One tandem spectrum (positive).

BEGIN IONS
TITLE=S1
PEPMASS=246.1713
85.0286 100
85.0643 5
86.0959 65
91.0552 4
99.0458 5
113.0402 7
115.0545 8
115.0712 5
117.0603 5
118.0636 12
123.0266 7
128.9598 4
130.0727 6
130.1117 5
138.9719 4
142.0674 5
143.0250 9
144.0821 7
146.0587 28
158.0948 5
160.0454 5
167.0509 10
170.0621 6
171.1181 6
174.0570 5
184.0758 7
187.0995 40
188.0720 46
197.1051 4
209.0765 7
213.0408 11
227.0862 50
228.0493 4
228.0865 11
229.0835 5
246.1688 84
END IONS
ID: Fragments with one fitting formula: 86.0959 C5H12N+, 85.0286 C4H5O2+. No confident formula. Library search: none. Observed at 32 s.

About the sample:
Organism or sample type: Homo sapiens
MS platform: maXis
Sample metadata: material: feces (swab extract); extract: 90% ethanol
Title: AMG 500 09202016
MassIVE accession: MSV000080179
